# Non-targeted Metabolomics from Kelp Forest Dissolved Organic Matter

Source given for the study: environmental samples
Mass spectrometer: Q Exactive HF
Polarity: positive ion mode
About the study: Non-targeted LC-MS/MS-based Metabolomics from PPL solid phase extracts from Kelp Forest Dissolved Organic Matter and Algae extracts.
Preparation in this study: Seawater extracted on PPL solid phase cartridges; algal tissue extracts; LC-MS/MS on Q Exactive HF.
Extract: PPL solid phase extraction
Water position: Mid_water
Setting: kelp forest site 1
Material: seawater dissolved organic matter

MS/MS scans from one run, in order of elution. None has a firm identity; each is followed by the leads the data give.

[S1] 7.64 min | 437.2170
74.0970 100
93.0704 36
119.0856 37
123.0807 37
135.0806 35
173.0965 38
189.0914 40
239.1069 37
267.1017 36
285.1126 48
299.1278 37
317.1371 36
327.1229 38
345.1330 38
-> Best ion formula, uncertain: C23H33O8+. Confidence 0.68.
Annotated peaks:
- 93.0704 C7H9+
- 119.0856 C9H11+
- 123.0807 C8H11O+
- 135.0806 C9H11O+
- 173.0965 C12H13O+
- 189.0914 C12H13O2+
- 239.1069 C16H15O2+

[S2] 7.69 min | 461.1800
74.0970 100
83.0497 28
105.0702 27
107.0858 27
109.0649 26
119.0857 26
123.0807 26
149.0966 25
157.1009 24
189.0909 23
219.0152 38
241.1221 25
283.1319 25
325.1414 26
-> Small ions: 149.0966 C10H13O+, 123.0807 C8H11O+, 119.0857 C9H11+, 109.0649 C7H9O+, 107.0858 C8H11+, 105.0702 C8H9+, 83.0497 C5H7O+, 74.0970 C4H12N+.

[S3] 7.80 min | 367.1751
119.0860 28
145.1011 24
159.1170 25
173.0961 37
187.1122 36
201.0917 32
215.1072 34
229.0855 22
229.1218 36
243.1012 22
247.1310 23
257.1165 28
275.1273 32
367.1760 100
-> C19H27O7+; most likely C19H26O7 as [M+H]+. No structure assigned. Confidence 0.84.
Annotated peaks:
- 119.0860 C9H11+
- 145.1011 C11H13+
- 159.1170 C12H15+
- 173.0961 C12H13O+
- 187.1122 C13H15O+
- 201.0917 C13H13O2+
- 215.1072 C14H15O2+
- 367.1760 C19H27O7+ precursor

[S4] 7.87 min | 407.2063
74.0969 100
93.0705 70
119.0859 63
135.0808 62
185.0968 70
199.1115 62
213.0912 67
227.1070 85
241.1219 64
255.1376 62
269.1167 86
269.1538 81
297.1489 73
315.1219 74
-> Best ion formula, uncertain: C22H31O7+. Confidence 0.59.
Annotated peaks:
- 93.0705 C7H9+
- 119.0859 C9H11+
- 135.0808 C9H11O+
- 185.0968 C13H13O+
- 199.1115 C14H15O+
- 213.0912 C14H13O2+
- 227.1070 C15H15O2+
- 269.1538 C18H21O2+
- 297.1489 C19H21O3+

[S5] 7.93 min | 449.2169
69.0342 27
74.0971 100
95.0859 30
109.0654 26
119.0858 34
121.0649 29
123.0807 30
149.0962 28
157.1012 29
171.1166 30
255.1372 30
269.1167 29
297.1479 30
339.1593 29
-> Best ion formula, uncertain: C24H33O8+. Confidence 0.81.
Annotated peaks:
- 69.0342 C4H5O+
- 95.0859 C7H11+
- 109.0654 C7H9O+
- 119.0858 C9H11+
- 121.0649 C8H9O+
- 123.0807 C8H11O+
- 149.0962 C10H13O+
- 157.1012 C12H13+
- 171.1166 C13H15+
- 339.1593 C21H23O4+

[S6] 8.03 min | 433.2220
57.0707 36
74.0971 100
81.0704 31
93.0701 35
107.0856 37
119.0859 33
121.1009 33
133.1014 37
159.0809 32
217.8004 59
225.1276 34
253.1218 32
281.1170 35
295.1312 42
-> Best ion formula, uncertain: C24H33O7+. Confidence 0.80.
Annotated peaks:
- 57.0707 C4H9+
- 81.0704 C6H9+
- 93.0701 C7H9+
- 107.0856 C8H11+
- 119.0859 C9H11+
- 121.1009 C9H13+
- 133.1014 C10H13+
- 159.0809 C11H11O+
- 225.1276 C16H17O+

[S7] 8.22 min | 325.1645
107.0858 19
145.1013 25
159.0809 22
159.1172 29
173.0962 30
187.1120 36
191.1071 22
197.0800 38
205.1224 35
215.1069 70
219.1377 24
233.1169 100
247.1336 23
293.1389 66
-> C17H25O6+; most likely C17H24O6 as [M+H]+. No structure assigned. Confidence 0.88.
Annotated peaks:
- 107.0858 C8H11+
- 145.1013 C11H13+
- 159.0809 C11H11O+
- 159.1172 C12H15+
- 173.0962 C12H13O+
- 187.1120 C13H15O+
- 191.1071 C12H15O2+
- 205.1224 C13H17O2+
- 215.1069 C14H15O2+
- 219.1377 C14H19O2+
- 233.1169 C14H17O3+
- 247.1336 C15H19O3+
- 293.1389 C16H21O5+

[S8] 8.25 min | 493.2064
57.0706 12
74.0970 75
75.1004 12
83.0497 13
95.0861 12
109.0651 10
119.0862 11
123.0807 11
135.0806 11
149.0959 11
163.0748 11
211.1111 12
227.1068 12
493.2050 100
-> Small ions: 135.0806 C9H11O+, 123.0807 C8H11O+, 119.0862 C9H11+, 109.0651 C7H9O+, 95.0861 C7H11+, 83.0497 C5H7O+, 74.0970 C4H12N+.

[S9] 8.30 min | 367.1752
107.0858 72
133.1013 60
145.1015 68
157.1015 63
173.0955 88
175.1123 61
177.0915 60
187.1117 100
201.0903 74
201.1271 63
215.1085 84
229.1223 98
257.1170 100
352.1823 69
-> C19H27O7+; most likely C19H26O7 as [M+H]+. No structure assigned. Confidence 0.83.
Annotated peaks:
- 107.0858 C8H11+
- 133.1013 C10H13+
- 145.1015 C11H13+
- 157.1015 C12H13+
- 175.1123 C12H15O+
- 177.0915 C11H13O2+
- 187.1117 C13H15O+
- 201.1271 C14H17O+
- 229.1223 C15H17O2+
- 257.1170 C16H17O3+

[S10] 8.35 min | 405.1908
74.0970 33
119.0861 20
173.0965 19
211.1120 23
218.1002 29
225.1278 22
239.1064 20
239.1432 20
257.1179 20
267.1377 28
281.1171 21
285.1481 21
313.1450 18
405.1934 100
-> Best ion formula, uncertain: C22H29O7+. Confidence 0.81.
Annotated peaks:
- 119.0861 C9H11+
- 173.0965 C12H13O+
- 211.1120 C15H15O+
- 225.1278 C16H17O+
- 239.1064 C16H15O2+
- 239.1432 C17H19O+
- 257.1179 C16H17O3+
- 267.1377 C18H19O2+
- 313.1450 C19H21O4+
- 405.1934 C22H29O7+ precursor

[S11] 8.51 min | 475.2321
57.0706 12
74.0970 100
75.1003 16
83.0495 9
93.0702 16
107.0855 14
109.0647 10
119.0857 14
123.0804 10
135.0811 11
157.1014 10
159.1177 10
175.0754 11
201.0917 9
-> Small ions: 159.1177 C12H15+, 157.1014 C12H13+, 135.0811 C9H11O+, 123.0804 C8H11O+, 119.0857 C9H11+, 109.0647 C7H9O+, 107.0855 C8H11+, 93.0702 C7H9+, 83.0495 C5H7O+, 74.0970 C4H12N+.

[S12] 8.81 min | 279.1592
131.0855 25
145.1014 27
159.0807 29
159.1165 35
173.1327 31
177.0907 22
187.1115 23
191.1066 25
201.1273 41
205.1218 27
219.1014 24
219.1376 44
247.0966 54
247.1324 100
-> Ion formula C16H23O4+; adduct and structure open. Confidence 1.00.
Annotated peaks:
- 131.0855 C10H11+
- 145.1014 C11H13+
- 159.0807 C11H11O+
- 159.1165 C12H15+
- 173.1327 C13H17+
- 177.0907 C11H13O2+
- 187.1115 C13H15O+
- 191.1066 C12H15O2+
- 201.1273 C14H17O+
- 219.1014 C13H15O3+
- 219.1376 C14H19O2+

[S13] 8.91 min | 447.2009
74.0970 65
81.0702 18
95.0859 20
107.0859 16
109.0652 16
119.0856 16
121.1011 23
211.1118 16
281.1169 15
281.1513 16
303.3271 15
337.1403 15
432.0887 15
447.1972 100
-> Small ions: 121.1011 C9H13+, 119.0856 C9H11+, 109.0652 C7H9O+, 107.0859 C8H11+, 95.0859 C7H11+, 81.0702 C6H9+, 74.0970 C4H12N+.

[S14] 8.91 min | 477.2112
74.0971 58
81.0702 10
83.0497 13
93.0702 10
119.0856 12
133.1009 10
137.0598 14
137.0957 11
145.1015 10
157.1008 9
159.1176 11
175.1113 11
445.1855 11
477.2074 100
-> Neutral losses: CH4O to 445.1855. Small ions: 159.1176 C12H15+, 145.1015 C11H13+, 119.0856 C9H11+, 93.0702 C7H9+, 83.0497 C5H7O+, 81.0702 C6H9+, 74.0971 C4H12N+.

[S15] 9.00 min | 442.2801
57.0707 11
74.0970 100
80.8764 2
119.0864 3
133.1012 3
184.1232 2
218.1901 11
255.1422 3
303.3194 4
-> Best ion formula, uncertain: C23H40NO7+. Confidence 0.83.
Annotated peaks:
- 57.0707 C4H9+
- 74.0970 C4H12N+
- 218.1901 C15H24N+

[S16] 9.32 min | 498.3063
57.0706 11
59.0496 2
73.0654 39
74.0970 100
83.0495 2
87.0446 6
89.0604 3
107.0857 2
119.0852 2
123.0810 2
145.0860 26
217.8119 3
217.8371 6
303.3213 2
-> Best ion formula, uncertain: C26H44NO8+. This ion alone may not settle the call. Confidence 0.86.
Annotated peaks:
- 57.0706 C4H9+
- 73.0654 C4H9O+
- 74.0970 C4H12N+
- 87.0446 C4H7O2+
- 145.0860 C7H13O3+

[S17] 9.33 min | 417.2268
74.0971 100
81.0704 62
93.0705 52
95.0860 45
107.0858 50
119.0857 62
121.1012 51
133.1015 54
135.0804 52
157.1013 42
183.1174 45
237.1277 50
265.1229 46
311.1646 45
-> C24H33O6+; most likely C24H32O6 as [M+H]+. No structure assigned. Confidence 0.77.
Annotated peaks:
- 81.0704 C6H9+
- 93.0705 C7H9+
- 95.0860 C7H11+
- 107.0858 C8H11+
- 119.0857 C9H11+
- 121.1012 C9H13+
- 133.1015 C10H13+
- 135.0804 C9H11O+
- 157.1013 C12H13+
- 183.1174 C14H15+
- 237.1277 C17H17O+
- 311.1646 C20H23O3+
Ranked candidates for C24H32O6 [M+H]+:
- Bufarenogin, CC12CCC(O)CC1CCC1C2C(=O)C(O)C2(C)C(c3ccc(=O)oc3)CCC12O, p=0.16
- something else, p=0.84

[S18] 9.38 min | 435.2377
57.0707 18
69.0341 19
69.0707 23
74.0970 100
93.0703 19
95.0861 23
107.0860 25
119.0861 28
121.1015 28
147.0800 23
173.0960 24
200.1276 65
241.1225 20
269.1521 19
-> Best ion formula, uncertain: C24H35O7+. Confidence 0.59.
Annotated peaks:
- 57.0707 C4H9+
- 69.0341 C4H5O+
- 69.0707 C5H9+
- 93.0703 C7H9+
- 95.0861 C7H11+
- 107.0860 C8H11+
- 119.0861 C9H11+
- 121.1015 C9H13+
- 147.0800 C10H11O+
- 173.0960 C12H13O+
- 241.1225 C16H17O2+

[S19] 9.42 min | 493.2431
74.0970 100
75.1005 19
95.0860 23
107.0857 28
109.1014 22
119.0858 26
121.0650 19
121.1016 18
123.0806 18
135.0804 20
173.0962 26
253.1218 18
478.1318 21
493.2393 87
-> Small ions: 135.0804 C9H11O+, 123.0806 C8H11O+, 121.1016 C9H13+, 121.0650 C8H9O+, 119.0858 C9H11+, 109.1014 C8H13+, 107.0857 C8H11+, 95.0860 C7H11+, 74.0970 C4H12N+.

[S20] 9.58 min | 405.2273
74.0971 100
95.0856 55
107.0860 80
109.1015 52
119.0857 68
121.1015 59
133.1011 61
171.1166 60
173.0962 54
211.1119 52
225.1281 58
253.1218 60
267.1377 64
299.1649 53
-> Best ion formula, uncertain: C23H33O6+. Confidence 0.86.
Annotated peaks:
- 95.0856 C7H11+
- 107.0860 C8H11+
- 109.1015 C8H13+
- 119.0857 C9H11+
- 121.1015 C9H13+
- 133.1011 C10H13+
- 171.1166 C13H15+
- 173.0962 C12H13O+
- 211.1119 C15H15O+
- 225.1281 C16H17O+
- 299.1649 C19H23O3+

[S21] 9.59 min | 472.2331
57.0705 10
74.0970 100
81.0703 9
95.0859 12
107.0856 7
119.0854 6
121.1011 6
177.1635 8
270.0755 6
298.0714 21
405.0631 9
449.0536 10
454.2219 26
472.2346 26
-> Small ions: 121.1011 C9H13+, 119.0854 C9H11+, 107.0856 C8H11+, 95.0859 C7H11+, 81.0703 C6H9+, 74.0970 C4H12N+, 57.0705 C4H9+.

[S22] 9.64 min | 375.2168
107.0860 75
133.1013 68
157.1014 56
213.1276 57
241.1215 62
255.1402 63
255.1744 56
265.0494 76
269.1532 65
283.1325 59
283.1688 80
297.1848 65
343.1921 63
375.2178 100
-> Ion formula C22H31O5+; adduct and structure open. Confidence 0.98.
Annotated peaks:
- 107.0860 C8H11+
- 133.1013 C10H13+
- 157.1014 C12H13+
- 213.1276 C15H17O+
- 255.1744 C18H23O+
- 297.1848 C20H25O2+
- 343.1921 C21H27O4+
- 375.2178 C22H31O5+ precursor

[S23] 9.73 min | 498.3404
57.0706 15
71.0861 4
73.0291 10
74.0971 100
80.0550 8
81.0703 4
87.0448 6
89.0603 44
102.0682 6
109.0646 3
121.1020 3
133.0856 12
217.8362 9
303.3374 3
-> Small ions: 89.0603 C4H9O2+, 87.0448 C4H7O2+, 74.0971 C4H12N+. Often a marker: 89.0603 (polyethylene glycol unit); isomers are possible. Ranked ion formulas (unconfirmed): C25H49NNaO7+ (56% of fragment height).

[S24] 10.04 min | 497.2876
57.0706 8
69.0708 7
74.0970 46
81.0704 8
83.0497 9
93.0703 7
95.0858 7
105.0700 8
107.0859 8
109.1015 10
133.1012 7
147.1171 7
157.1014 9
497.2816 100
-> Small ions: 157.1014 C12H13+, 147.1171 C11H15+, 133.1012 C10H13+, 109.1015 C8H13+, 107.0859 C8H11+, 105.0700 C8H9+, 95.0858 C7H11+, 93.0703 C7H9+, 83.0497 C5H7O+, 81.0704 C6H9+, 74.0970 C4H12N+.

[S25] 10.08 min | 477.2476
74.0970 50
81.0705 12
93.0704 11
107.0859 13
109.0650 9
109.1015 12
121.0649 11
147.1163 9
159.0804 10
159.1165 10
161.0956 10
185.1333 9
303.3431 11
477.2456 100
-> Small ions: 159.0804 C11H11O+, 121.0649 C8H9O+, 109.1015 C8H13+, 109.0650 C7H9O+, 107.0859 C8H11+, 93.0704 C7H9+, 81.0705 C6H9+, 74.0970 C4H12N+.

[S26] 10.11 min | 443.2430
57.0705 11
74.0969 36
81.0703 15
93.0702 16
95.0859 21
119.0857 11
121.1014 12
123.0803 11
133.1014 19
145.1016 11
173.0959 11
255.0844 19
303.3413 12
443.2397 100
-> Small ions: 145.1016 C11H13+, 133.1014 C10H13+, 121.1014 C9H13+, 119.0857 C9H11+, 95.0859 C7H11+, 93.0702 C7H9+, 81.0703 C6H9+, 74.0969 C4H12N+, 57.0705 C4H9+.

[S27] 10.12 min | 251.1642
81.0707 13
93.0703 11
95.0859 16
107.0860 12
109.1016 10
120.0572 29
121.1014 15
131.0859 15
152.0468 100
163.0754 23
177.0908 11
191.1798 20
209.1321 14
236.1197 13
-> C15H23O3+; most likely C15H22O3 as [M+H]+. No structure assigned. Confidence 0.85.
Annotated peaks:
- 81.0707 C6H9+
- 93.0703 C7H9+
- 95.0859 C7H11+
- 107.0860 C8H11+
- 109.1016 C8H13+
- 120.0572 C8H8O+•
- 121.1014 C9H13+
- 131.0859 C10H11+
- 152.0468 C8H8O3+•
- 163.0754 C10H11O2+
- 177.0908 C11H13O2+
Ranked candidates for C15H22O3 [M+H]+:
- Octylparaben, CCCCCCCCOC(=O)c1ccc(O)cc1, p=0.12
- something else, p=0.88

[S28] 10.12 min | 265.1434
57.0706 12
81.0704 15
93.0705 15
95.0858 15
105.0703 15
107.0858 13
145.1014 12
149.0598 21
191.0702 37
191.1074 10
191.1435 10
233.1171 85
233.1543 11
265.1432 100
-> C15H21O4+; most likely C15H20O4 as [M+H]+. No structure assigned. Confidence 0.85.
Annotated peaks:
- 57.0706 C4H9+
- 81.0704 C6H9+
- 93.0705 C7H9+
- 95.0858 C7H11+
- 105.0703 C8H9+
- 107.0858 C8H11+
- 145.1014 C11H13+
- 149.0598 C9H9O2+
- 191.0702 C11H11O3+
- 191.1074 C12H15O2+
- 191.1435 C13H19O+
- 233.1171 C14H17O3+
- 265.1432 C15H21O4+ precursor

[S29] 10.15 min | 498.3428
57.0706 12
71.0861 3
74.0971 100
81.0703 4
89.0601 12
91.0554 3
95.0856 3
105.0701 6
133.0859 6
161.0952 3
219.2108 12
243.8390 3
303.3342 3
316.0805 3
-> Ranked ion formulas (unconfirmed): C27H48NO7+ (66% of fragment height). Assuming C27H48NO7+: main product ions: 219.2108 C16H27+, 105.0701 C8H9+, 81.0703 C6H9+, 74.0971 C4H12N+, 57.0706 C4H9+.
